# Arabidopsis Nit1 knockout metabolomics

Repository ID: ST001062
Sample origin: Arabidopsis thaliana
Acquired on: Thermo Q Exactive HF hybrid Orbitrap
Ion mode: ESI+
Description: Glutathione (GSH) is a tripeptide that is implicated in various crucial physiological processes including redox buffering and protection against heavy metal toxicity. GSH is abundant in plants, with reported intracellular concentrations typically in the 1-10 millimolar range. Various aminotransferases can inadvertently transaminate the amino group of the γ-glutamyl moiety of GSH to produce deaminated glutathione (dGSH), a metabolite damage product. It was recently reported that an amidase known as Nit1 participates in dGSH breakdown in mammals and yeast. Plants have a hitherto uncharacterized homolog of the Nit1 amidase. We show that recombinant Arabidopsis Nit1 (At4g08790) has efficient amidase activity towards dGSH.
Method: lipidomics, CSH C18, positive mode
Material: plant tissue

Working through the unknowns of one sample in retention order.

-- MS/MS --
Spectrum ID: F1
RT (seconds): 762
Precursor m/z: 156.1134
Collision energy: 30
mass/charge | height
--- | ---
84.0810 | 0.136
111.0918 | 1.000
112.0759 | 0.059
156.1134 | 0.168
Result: Likely formula C7H13N3O ([M+H]+, ion C7H14N3O+). Likely class: Carboxylic acids and derivatives.
Peak formulas, by exact mass: 84.0810 = C5H10N+ loss of C2H4N2O | 111.0918 = C6H11N2+ loss of CH3NO | 112.0759 = C6H10NO+ loss of CH4N2 | 156.1134 = C7H14N3O+ (precursor)

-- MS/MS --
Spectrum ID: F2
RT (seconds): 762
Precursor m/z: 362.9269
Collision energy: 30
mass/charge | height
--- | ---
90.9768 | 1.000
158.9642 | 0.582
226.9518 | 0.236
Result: Likely inorganic or metal-containing ion.

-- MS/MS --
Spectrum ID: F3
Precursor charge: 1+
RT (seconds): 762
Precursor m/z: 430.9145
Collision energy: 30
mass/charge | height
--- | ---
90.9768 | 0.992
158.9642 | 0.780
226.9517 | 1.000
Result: Reads as salt cluster ion (C6H6O12Na7+).

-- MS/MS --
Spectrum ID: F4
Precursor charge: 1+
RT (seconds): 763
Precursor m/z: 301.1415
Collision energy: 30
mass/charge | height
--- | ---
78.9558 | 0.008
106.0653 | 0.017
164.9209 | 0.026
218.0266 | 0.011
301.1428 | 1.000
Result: Tentative composition C16H22NaO4+. A better scan would help confirm this.

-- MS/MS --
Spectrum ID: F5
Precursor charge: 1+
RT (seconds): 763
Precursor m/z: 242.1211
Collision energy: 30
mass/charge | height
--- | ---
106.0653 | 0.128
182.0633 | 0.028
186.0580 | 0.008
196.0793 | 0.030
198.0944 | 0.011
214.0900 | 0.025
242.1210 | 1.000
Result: Tentative composition C12H20NO2S+. The call may need more than this one scan.
Peak formulas, by exact mass: 106.0653 = C7H8N+ loss of C5H12O2S | 182.0633 = C9H12NOS+ loss of C3H8O | 186.0580 = C8H12NO2S+ loss of C4H8 | 196.0793 = C10H14NOS+ loss of C2H6O | 198.0944 = C10H16NOS+ loss of C2H4O | 214.0900 = C10H16NO2S+ loss of C2H4 | 242.1210 = C12H20NO2S+ (precursor)

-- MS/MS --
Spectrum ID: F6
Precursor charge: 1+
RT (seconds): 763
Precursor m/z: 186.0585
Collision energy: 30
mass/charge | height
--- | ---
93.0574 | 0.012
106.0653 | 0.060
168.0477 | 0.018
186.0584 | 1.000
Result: Tentative composition C8H12NO2S+. The call may need more than this one scan.
Peak formulas, by exact mass: 93.0574 = C6H7N+• | 106.0653 = C7H8N+ loss of CH4O2S | 168.0477 = C8H10NOS+ loss of H2O | 186.0584 = C8H12NO2S+ (precursor)

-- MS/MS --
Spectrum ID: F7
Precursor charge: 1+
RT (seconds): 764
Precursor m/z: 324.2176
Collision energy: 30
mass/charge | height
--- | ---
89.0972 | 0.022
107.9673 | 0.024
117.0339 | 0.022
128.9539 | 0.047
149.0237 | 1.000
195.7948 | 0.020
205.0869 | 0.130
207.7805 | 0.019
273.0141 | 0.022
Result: Likely Dipentyl phthalate, CCCCCOC(=O)c1ccccc1C(=O)OCCCCC or a close isomer (C18H26O4, [M+NH4]+).
Peak formulas, by exact mass: 149.0237 = C8H5O3+ loss of C10H25NO

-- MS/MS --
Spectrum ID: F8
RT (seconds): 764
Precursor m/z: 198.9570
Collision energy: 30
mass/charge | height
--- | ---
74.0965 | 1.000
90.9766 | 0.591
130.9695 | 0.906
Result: Reads as salt cluster ion (C2HO3F3Na3+). The spectrum may be mixed.

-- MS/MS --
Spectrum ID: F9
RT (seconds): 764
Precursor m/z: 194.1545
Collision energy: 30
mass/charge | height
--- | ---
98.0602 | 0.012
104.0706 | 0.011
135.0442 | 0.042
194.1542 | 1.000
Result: Ion formula C12H20NO+; adduct and structure open. A better scan would help confirm this.

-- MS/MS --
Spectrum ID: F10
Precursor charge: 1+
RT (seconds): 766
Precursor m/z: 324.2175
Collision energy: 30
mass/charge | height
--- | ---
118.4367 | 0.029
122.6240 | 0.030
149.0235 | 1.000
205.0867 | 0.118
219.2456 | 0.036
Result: Ion formula C18H30NO4+; adduct and structure open. Likely class: Benzene and substituted derivatives.
Peak formulas, by exact mass: 149.0235 = C8H5O3+ loss of C10H25NO

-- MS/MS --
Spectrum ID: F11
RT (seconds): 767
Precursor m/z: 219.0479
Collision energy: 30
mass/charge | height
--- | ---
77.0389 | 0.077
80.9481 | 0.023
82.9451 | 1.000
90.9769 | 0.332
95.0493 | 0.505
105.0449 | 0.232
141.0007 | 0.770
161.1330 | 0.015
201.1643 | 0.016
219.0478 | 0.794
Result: Ion formula C12H11O2S+; adduct and structure open.

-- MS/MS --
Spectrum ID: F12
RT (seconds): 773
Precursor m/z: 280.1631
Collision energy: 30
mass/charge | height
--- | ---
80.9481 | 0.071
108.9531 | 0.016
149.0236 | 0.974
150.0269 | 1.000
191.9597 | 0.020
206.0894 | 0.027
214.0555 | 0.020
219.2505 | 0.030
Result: Ion formula C16H23O4+; adduct and structure open. The selected precursor is its M+1 isotope peak.

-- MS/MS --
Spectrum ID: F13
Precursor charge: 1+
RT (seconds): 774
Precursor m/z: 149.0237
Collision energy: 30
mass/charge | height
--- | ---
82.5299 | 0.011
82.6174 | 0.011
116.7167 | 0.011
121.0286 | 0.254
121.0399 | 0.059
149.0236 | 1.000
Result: Ion formula C8H5O3+; adduct and structure open.
Peak formulas, by exact mass: 121.0286 = C7H5O2+ loss of CO | 149.0236 = C8H5O3+ (precursor)

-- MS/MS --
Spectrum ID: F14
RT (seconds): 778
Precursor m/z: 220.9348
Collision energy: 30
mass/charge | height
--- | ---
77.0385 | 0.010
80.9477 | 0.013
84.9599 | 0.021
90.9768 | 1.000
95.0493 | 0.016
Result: Likely inorganic or metal-containing ion. A better scan would help confirm this.
